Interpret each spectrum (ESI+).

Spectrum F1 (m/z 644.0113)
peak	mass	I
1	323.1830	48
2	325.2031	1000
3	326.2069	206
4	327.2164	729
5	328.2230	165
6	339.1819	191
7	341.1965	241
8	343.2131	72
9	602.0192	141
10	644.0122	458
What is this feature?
Reads as inorganic or metal-containing ion. A better scan would help confirm this. Eluted at 0.1 min.

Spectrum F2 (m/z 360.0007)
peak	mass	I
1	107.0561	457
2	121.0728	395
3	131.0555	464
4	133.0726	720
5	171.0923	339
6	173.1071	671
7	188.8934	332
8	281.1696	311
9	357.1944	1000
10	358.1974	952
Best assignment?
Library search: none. Formula: undetermined. Eluted at 2.2 min.

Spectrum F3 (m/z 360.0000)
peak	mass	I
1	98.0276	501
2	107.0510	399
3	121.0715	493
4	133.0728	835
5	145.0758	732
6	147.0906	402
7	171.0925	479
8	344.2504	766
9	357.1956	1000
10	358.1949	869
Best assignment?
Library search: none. Formula: undetermined. Small ions: 145.0758 C9H9N2+. Eluted at 1.5 min.

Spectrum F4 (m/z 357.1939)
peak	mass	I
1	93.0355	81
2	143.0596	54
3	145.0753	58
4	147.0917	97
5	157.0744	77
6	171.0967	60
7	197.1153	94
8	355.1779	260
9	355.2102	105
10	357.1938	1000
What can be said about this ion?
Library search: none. Formula: undetermined. Small ions: 147.0917 C9H11N2+. Eluted at 2.7 min.

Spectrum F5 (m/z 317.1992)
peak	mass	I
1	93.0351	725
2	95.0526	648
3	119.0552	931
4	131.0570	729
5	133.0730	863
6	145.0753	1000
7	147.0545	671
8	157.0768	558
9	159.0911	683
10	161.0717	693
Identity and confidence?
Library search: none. Formula: undetermined. Small ions: 159.0911 C10H11N2+. Eluted at 2.9 min.

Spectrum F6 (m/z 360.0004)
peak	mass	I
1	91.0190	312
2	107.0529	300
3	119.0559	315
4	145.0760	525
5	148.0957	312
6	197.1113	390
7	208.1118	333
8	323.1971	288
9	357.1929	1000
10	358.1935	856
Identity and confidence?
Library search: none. Formula: undetermined. Small ions: 145.0760 C9H9N2+. Eluted at 1.5 min.

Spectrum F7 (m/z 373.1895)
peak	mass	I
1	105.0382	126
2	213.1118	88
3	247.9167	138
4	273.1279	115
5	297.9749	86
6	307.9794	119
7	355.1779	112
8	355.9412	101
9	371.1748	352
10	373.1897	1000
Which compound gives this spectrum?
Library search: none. Formula: undetermined. Losses from the precursor: H2O to 355.1779. Eluted at 2.8 min.

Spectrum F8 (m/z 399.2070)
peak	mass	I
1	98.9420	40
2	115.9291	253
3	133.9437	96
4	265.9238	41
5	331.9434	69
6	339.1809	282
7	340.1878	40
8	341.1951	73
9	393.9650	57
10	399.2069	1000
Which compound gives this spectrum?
Ion formula probably C26H27N2O2+. A better scan would help confirm this. Eluted at 1.5 min.

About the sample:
Sample origin: Sarcophyton glaucum
MS platform: maXis
Method: C18 reverse phase, ESI positive, maXis
Material: soft coral tissue, dried
Extract: dichloromethane-methanol (1:1)
Latitude and longitude as deposited: 7.18 N, 134.36 E
Genotype: clade F
Title: Sarcophyton coral samples from Palau
MassIVE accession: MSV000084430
